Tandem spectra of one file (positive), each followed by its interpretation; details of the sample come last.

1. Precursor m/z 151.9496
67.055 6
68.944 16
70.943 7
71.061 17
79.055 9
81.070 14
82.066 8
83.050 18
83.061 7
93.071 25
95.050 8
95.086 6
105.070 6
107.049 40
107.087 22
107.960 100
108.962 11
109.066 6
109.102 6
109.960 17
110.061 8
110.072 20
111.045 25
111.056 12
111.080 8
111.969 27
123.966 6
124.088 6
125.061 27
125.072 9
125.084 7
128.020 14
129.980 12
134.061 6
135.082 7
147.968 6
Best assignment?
Reads as inorganic or metal-containing ion. This scan alone may not settle the call. Confidence 0.78. It comes off at 0.2 min.

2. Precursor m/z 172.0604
55.935 18
56.050 41 C3H6N+
60.045 11 C2H6NO+
70.065 58 C4H8N+
71.930 7
72.045 17 C3H6NO+
72.081 25 C4H10N+ (loss of C3O4)
72.937 8
74.060 34 C3H8NO+ (loss of C4H2O3)
84.045 51 C4H6NO+ (loss of C3H4O3)
84.081 23 C5H10N+ (loss of C2O4)
86.096 100
88.968 12
89.071 29
90.948 11
102.055 51 C4H8NO2+ (loss of C3H2O2)
105.935 24
113.964 10
114.972 6
116.071 72 C5H10NO2+ (loss of C2O2)
123.946 33
126.055 48 C6H8NO2+ (loss of CH2O2)
127.088 7
128.071 7 C6H10NO2+ (loss of CO2)
128.107 13
128.951 70
129.103 10
130.050 38 C5H8NO3+ (loss of C2H2O)
130.087 7
132.102 16
143.118 7
146.961 55
148.977 6
149.961 11
167.971 6
172.060 27 C7H10NO4+ (precursor)
Identity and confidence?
Tentative composition C7H10NO4+. Confidence 0.80. It comes off at 0.5 min.

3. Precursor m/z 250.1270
56.050 23 C3H6N+
70.065 29 C4H8N+
72.081 34 C4H10N+
74.060 17 C3H8NO+
84.045 15 C4H6NO+
84.081 39 C5H10N+
86.096 55 C5H12N+
90.056 10 C3H8NO2+
97.030 13 C5H5O2+
102.055 19 C4H8NO2+
104.053 35
106.050 11 C3H8NO3+
110.071 19
116.072 15
126.022 100
129.102 18
130.051 10
130.087 13 C6H12NO2+
132.012 13
137.046 34
138.053 32
144.068 23
154.084 16
168.068 10
168.102 14 C9H14NO2+ (loss of CH6O4)
170.084 10
186.079 11
186.113 54 C9H16NO3+ (loss of CH2O2 + H2O)
201.127 11
204.126 17
214.108 36 C10H16NO4+ (loss of 2 H2O)
216.087 52 C9H14NO5+ (loss of CH6O)
232.083 12
232.118 53 C10H18NO5+ (loss of H2O)
233.125 11
234.097 46 C9H16NO6+ (loss of CH4)
Identity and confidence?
Ion C10H20NO6+, likely [M+H]+ of C10H19NO6; structure open. Confidence 0.90. It comes off at 0.7 min.
Candidates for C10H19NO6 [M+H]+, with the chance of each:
CC(C)C(NCC(=O)C(O)C(O)CO)C(=O)O, p=0.08
Conagenin, CC(O)C(C)C(O)C(=O)NC(C)(CO)C(=O)O, p=0.05
none of these, p=0.87

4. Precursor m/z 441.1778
70.065 5 C4H8N+
144.083 3
146.060 17 C9H8NO+
159.094 3
188.071 100 C11H10NO2+
189.074 14
205.097 28 C11H13N2O2+
206.101 4
230.114 3
Identity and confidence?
Ion C22H25N4O6+, likely [2M+H]+ of C11H12N2O3; structure open. Another ion of the same compound would help confirm this. Confidence 0.76. It comes off at 1.1 min.

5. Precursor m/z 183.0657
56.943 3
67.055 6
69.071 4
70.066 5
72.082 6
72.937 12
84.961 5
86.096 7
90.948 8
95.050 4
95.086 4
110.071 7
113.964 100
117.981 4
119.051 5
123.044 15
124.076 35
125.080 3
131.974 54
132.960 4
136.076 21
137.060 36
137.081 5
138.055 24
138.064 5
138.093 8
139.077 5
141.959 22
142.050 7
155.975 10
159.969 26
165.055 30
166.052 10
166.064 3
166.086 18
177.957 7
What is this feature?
Ion C9H11O4+, likely [M+H]+ of C9H10O4; structure open. Some main peaks are unassigned, so the spectrum may be mixed. It comes off at 1.4 min.

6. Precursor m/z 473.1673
70.065 10 C4H8N+
72.081 9 C4H10N+
86.097 15 C5H12N+
120.045 6 C7H6NO+
121.030 2
162.055 100 C9H8NO2+
163.058 12
178.073 8
201.127 2
229.122 2
229.158 2
237.087 7 C11H13N2O4+
Annotation?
Tentatively 2-[(4-acetamidobenzoyl)amino]acetic acid, CC(=O)Nc1ccc(C(=O)NCC(=O)O)cc1 (C11H12N2O4, [2M+H]+). Class: Benzene and substituted derivatives. Another ion of the same compound would help confirm this. Confidence 0.66. It comes off at 1.5 min.

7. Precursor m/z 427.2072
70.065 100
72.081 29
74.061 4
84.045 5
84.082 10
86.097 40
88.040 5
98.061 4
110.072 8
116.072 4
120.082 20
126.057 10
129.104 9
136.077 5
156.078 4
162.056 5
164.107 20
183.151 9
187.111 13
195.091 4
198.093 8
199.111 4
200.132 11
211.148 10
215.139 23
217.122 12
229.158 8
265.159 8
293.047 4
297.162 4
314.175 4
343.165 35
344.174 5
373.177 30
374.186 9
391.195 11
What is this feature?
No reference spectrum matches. No confident formula. Losses from the precursor: 3 H2O to 373.177. Fragments with one fitting formula: 88.040 C3H6NO2+, 86.097 C5H12N+, 84.082 C5H10N+, 72.081 C4H10N+, 70.065 C4H8N+. It comes off at 1.5 min.

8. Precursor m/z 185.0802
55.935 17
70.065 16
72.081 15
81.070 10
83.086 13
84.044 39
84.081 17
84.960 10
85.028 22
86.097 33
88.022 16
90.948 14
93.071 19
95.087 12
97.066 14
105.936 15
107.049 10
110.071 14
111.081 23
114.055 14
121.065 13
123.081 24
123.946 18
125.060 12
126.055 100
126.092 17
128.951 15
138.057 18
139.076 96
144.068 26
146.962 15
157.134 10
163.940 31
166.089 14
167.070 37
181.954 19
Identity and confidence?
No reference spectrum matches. No confident formula. Losses from the precursor: H2O to 167.070, CH2O2 to 139.076, CH2O2 + H2O to 121.065, C2H2O3 to 111.081. Fragments with one fitting formula: 114.055 C5H8NO2+, 97.066 C6H9O+, 95.087 C7H11+, 93.071 C7H9+, 85.028 C4H5O2+, 83.086 C6H11+, 81.070 C6H9+. It comes off at 1.6 min.

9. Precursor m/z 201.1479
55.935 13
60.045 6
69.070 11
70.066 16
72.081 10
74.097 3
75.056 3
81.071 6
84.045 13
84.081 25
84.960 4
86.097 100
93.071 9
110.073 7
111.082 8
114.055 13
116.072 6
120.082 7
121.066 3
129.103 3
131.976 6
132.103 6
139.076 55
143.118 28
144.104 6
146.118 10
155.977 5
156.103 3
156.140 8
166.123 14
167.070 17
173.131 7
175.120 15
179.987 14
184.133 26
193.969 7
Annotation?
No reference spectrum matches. No confident formula. Fragments with one fitting formula: 111.082 C7H11O+, 81.071 C6H9+, 69.070 C5H9+. It comes off at 1.7 min.

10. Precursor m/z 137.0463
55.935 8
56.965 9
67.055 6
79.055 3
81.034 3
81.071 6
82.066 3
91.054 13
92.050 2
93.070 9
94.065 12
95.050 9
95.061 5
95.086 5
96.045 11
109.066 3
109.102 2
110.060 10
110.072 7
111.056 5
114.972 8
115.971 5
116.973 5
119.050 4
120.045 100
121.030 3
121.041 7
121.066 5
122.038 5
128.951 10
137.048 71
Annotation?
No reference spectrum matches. No confident formula. Fragments with one fitting formula: 95.050 C6H7O+, 91.054 C7H7+, 67.055 C5H7+. It comes off at 1.9 min.

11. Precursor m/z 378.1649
56.050 5 C3H6N+
69.034 6 C4H5O+
70.065 100 C4H8N+
72.081 40 C4H10N+
84.045 10 C4H6NO+
84.081 11 C5H10N+
86.096 57 C5H12N+
87.056 5 C3H7N2O+
88.039 7 C3H6NO2+
110.071 8 C5H8N3+
116.071 11 C5H10NO2+
120.081 39 C8H10N+
129.102 8 C6H13N2O+
136.076 12 C8H10NO+
137.048 13
137.062 14
151.114 7
163.075 11 C10H11O2+
164.073 13
164.107 10 C10H14NO+
166.086 15 C9H12NO2+
175.078 10
179.070 7 C10H11O3+
179.107 10 C11H15O2+
182.081 14 C9H12NO3+
185.092 35 C8H13N2O3+
200.131 7
213.088 12 C9H13N2O4+
233.165 8 C14H21N2O+
243.087 34 C11H15O6+
244.091 10
263.139 20 C14H19N2O3+
301.117 6 C16H17N2O4+ (loss of C2H7NO2)
323.196 24
324.199 7
378.160 14
Annotation?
Likely Pro-Asp-Phe, O=C(O)CC(NC(=O)C1CCCN1)C(=O)NC(Cc1ccccc1)C(=O)O or a close isomer (C18H23N3O6, [M+H]+). This scan alone may not settle the call. Confidence 0.71. It comes off at 2.0 min.
Candidates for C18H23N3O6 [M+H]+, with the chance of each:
Pro-Asp-Phe, O=C(O)CC(NC(=O)C1CCCN1)C(=O)NC(Cc1ccccc1)C(=O)O, p=0.71
none of these, p=0.29

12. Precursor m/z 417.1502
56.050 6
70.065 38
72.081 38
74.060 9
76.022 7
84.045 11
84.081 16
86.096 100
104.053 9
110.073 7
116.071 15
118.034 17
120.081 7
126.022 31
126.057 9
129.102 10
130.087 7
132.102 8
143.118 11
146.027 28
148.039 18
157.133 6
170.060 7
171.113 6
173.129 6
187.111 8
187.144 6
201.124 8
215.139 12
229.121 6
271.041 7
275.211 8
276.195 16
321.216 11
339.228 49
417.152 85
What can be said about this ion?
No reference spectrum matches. No confident formula. Fragments with one fitting formula: 120.081 C8H10N+, 116.071 C5H10NO2+, 86.096 C5H12N+, 84.081 C5H10N+, 84.045 C4H6NO+, 74.060 C3H8NO+, 72.081 C4H10N+, 70.065 C4H8N+, 56.050 C3H6N+. It comes off at 2.1 min.

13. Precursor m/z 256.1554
57.071 13 C4H9+
67.055 5 C5H7+
69.070 18 C5H9+
70.065 100 C4H8N+
72.081 25 C4H10N+
79.055 4 C6H7+
81.071 14 C6H9+
84.081 22 C5H10N+
85.066 11 C5H9O+
86.096 86 C5H12N+
91.054 7 C7H7+
93.071 11 C7H9+
95.086 10 C7H11+
97.040 7
98.060 44 C5H8NO+
104.108 5 C5H14NO+
105.071 9 C8H9+
107.086 4 C8H11+
110.071 52
116.072 10 C5H10NO2+
119.086 4
120.081 17 C8H10N+
123.118 12
126.055 26 C6H8NO2+
133.103 11
137.061 4
143.096 11
156.077 38
166.063 4
174.094 9
193.124 5
202.110 5
211.145 19
218.120 4
221.131 5
239.139 35
Best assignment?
Tentative composition C13H22NO4+. Another ion of the same compound would help confirm this. Confidence 0.58. It comes off at 2.2 min.

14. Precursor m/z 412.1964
70.065 10
72.081 8
84.044 3
84.081 3
86.096 11
110.071 3
116.071 7
120.081 4
129.102 2
136.076 2
137.060 100 C8H9O2+
138.063 9
163.075 3
179.070 2
181.086 7 C10H13O3+
Best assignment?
Ion C20H30NO8+, likely [M+NH4]+ of C20H26O8; structure open. This scan alone may not settle the call. Confidence 0.86. It comes off at 2.2 min.

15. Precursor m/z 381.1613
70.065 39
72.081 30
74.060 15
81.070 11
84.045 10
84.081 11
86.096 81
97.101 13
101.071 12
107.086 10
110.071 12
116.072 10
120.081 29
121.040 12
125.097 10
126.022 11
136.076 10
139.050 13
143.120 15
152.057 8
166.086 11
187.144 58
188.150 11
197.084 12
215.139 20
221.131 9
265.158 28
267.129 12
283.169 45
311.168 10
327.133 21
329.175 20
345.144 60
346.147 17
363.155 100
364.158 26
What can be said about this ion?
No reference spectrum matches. No confident formula. Fragments with one fitting formula: 120.081 C8H10N+, 107.086 C8H11+, 101.071 C4H9N2O+, 97.101 C7H13+, 86.096 C5H12N+, 84.081 C5H10N+, 84.045 C4H6NO+, 81.070 C6H9+, 74.060 C3H8NO+, 72.081 C4H10N+, 70.065 C4H8N+. It comes off at 2.5 min.

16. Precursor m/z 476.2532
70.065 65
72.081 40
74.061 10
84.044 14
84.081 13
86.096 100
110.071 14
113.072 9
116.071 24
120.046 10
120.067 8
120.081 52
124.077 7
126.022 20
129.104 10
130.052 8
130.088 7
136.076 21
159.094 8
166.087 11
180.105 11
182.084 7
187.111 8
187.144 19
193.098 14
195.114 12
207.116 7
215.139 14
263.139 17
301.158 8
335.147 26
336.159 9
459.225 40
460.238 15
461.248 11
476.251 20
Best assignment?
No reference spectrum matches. Ranked ion formulas (unconfirmed): C28H34N3O4+ 0.58. Assuming C28H34N3O4+: fragment formulas: 459.225 C28H31N2O4+, 336.159 C21H22NO3+, 301.158 C22H21O+, 263.139 C14H19N2O3+, 215.139 C10H19N2O3+, 207.116 C16H15+, 195.114 C10H15N2O2+, 193.098 C10H13N2O2+, 187.144 C9H19N2O2+, 187.111 C13H15O+, 166.087 C9H12NO2+, 136.076 C8H10NO+, 120.081 C8H10N+, 116.071 C5H10NO2+, 113.072 C5H9N2O+, 110.071 C5H8N3+, 86.096 C5H12N+, 84.081 C5H10N+, 84.044 C4H6NO+, 74.061 C3H8NO+, 72.081 C4H10N+, 70.065 C4H8N+. Losses from the precursor: NH3 to 459.225. It comes off at 2.6 min.

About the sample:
Sample origin: Mus musculus
Acquired on: Q-Exactive
Preparation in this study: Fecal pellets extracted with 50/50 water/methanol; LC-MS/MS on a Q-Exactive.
Sample: dose: 4 weeks; material: feces; setting: In chamber; latitude and longitude as deposited: 32.84 N, 117.26 W; time: collection 9; extract: 50/50 water/methanol; genotype: LDLR knockout; cage: 10; treatment: intermittent hypoxia (IHH); medium: high-fat diet
Dataset: Mouse Fecal Metabolites
Keywords: Mouse, Fecal, Feces
